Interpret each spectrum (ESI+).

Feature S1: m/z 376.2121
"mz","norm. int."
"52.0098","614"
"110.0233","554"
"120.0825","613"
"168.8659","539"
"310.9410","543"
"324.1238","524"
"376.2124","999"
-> Tentative composition C21H30NO5+. Another ion of the same compound would help confirm this. Much of the strong signal is not assigned to this ion. tR 22.5 min. Collision energy 23.

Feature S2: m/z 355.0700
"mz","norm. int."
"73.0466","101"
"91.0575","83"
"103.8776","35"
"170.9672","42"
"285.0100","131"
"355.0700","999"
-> Reads as siloxane background ion. This scan alone may not settle the call. tR 22.5 min. Collision energy 23.

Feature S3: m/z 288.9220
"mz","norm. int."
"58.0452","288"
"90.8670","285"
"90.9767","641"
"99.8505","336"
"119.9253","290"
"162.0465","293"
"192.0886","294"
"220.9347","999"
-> Reads as inorganic or metal-containing ion. tR 22.5 min. Collision energy 23.

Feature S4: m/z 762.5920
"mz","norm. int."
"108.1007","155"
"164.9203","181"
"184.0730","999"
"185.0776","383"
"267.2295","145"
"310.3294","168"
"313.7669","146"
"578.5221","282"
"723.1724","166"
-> Tentative composition C42H83NO8P+. The selected precursor is its M+2 isotope peak. tR 22.4 min. Collision energy 23.

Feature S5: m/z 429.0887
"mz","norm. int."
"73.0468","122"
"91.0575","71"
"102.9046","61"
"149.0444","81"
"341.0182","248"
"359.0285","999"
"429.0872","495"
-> Reads as siloxane background ion. tR 22.6 min. Collision energy 23.

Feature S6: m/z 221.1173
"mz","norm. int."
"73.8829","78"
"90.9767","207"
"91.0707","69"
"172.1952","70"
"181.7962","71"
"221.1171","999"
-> Tentative composition C13H17O3+. May be an in-source fragment. tR 22.5 min. Collision energy 23.

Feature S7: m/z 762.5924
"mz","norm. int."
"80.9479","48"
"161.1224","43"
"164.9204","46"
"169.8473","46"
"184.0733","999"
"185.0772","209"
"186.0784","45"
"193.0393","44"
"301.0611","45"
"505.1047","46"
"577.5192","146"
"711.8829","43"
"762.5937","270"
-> Likely the lipid PC 34:1 (C42H82NO8P, [M+H]+). The selected precursor is its M+2 isotope peak. The spectrum may be mixed. tR 22.6 min. Collision energy 23.

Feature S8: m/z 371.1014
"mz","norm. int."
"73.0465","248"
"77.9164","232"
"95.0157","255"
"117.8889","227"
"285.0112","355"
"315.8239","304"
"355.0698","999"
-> Reads as siloxane background ion. This scan alone may not settle the call. tR 22.6 min. Collision energy 23.

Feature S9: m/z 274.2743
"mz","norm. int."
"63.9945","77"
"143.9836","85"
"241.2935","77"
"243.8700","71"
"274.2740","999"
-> Tentative composition C16H36NO2+. This scan alone may not settle the call. tR 22.8 min. Collision energy 23.

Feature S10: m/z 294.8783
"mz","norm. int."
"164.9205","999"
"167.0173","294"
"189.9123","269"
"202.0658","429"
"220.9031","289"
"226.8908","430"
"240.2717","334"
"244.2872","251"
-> Reads as inorganic or metal-containing ion. This scan alone may not settle the call. tR 22.5 min. Collision energy 23.

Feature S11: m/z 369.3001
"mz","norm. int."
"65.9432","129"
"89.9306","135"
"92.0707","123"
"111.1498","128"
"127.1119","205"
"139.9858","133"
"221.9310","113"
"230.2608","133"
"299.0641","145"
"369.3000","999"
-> Tentative composition C22H41O4+. tR 22.7 min. Collision energy 23.

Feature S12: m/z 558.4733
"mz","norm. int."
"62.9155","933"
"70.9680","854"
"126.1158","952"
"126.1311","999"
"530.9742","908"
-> Tentative composition C32H64NO6+. This scan alone may not settle the call. Much of the strong signal is not assigned to this ion. tR 22.8 min. Collision energy 23.

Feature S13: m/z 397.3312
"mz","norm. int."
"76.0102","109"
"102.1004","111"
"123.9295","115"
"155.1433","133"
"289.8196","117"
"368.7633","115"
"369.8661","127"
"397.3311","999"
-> Tentative composition C24H45O4+. tR 22.6 min. Collision energy 23.

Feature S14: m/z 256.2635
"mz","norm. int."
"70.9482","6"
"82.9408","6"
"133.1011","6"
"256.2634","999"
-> Tentative composition C16H34NO+. tR 22.8 min. Collision energy 23.

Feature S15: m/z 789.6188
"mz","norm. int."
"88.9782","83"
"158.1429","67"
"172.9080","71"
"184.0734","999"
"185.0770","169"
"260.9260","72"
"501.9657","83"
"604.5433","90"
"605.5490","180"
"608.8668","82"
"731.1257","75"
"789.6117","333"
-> Likely the lipid PC 36:1 (C44H86NO8P, [M+H]+). The selected precursor is its M+1 isotope peak. tR 22.6 min. Collision energy 23.

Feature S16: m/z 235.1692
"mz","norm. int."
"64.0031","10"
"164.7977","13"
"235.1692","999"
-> The ion is C15H23O2+. This scan alone may not settle the call. tR 22.6 min. Collision energy 23.

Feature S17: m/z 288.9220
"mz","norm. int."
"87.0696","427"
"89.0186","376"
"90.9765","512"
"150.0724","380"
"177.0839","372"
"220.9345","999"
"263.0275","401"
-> Reads as inorganic or metal-containing ion. This scan alone may not settle the call. tR 22.6 min. Collision energy 23.

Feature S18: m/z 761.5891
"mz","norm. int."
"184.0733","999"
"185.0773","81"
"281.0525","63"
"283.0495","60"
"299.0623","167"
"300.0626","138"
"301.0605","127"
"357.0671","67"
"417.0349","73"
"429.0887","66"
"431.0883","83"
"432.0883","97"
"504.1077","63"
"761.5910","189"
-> [M+H]+ of PC 34:1, C42H82NO8P. The selected precursor is its M+1 isotope peak. The spectrum may be mixed. tR 22.8 min. Collision energy 23.

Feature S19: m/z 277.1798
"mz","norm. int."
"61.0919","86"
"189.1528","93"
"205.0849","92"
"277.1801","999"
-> Tentative composition C17H25O3+. This scan alone may not settle the call. tR 22.8 min. Collision energy 23.

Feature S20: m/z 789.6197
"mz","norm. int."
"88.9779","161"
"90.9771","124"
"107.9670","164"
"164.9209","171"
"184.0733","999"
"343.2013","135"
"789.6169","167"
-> A weak lead: PC 36:1, C44H86NO8P, [M+H]+. The selected precursor is its M+1 isotope peak. tR 22.8 min. Collision energy 23.

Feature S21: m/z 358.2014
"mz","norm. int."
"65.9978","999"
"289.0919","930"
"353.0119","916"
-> Tentative composition C21H28NO4+. tR 22.7 min. Collision energy 23.

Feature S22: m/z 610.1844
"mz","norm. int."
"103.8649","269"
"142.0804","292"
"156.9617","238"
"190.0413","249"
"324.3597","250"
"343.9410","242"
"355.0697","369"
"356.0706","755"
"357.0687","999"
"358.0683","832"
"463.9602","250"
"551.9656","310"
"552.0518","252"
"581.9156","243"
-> Reads as siloxane background ion. This scan alone may not settle the call. tR 22.5 min. Collision energy 23.

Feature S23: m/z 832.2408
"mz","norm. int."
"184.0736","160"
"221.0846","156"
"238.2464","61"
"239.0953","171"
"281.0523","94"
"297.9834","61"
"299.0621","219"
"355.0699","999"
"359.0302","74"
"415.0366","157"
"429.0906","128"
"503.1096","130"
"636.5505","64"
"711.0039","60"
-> Reads as siloxane background ion. tR 22.5 min. Collision energy 23.

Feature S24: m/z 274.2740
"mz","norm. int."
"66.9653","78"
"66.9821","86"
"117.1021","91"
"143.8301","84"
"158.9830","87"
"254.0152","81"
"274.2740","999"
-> Tentative composition C16H36NO2+. tR 22.6 min. Collision energy 23.

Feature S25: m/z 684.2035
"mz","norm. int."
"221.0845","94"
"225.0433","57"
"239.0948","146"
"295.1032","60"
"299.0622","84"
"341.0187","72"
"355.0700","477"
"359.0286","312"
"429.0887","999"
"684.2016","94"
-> Reads as siloxane background ion. tR 22.7 min. Collision energy 23.

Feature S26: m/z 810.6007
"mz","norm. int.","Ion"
"87.0158","110",""
"92.9383","138",""
"115.9241","115",""
"127.9777","108",""
"158.0889","110",""
"184.0733","999","C5H15NO4P+"
"425.3915","133",""
"625.5203","126","C41H69O4+"
"668.4803","149",""
"731.4549","116",""
"810.5976","330","C46H85NO8P+ (precursor)"
-> Likely formula C46H84NO8P ([M+H]+, ion C46H85NO8P+). Likely class: Glycerophospholipids. tR 22.6 min. Collision energy 23.

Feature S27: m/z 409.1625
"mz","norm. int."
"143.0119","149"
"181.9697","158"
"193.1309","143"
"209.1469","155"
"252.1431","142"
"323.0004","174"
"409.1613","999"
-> Tentative composition C22H26NaO6+. Another ion of the same compound would help confirm this. tR 22.8 min. Collision energy 23.

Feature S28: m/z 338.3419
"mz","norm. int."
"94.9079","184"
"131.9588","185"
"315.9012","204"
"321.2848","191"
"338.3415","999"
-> Tentative composition C22H44NO+. This scan alone may not settle the call. tR 22.7 min. Collision energy 23.

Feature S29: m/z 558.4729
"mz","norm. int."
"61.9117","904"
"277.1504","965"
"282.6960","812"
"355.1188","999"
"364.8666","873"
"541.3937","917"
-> Tentative composition C32H64NO6+. This scan alone may not settle the call. Much of the strong signal is not assigned to this ion. tR 22.4 min. Collision energy 23.

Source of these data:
Organism: Homo sapiens
Acquired on: Thermo Orbitrap Exploris 240
Preparation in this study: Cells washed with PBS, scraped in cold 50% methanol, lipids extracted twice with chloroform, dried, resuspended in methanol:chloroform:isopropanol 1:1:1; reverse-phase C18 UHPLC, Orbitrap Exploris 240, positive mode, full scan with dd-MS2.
Treatment: mock infection
Material: cultured fibroblast cells
Strain: HFF-hTERT fibroblasts
Time: 24 hours post infection
Sample: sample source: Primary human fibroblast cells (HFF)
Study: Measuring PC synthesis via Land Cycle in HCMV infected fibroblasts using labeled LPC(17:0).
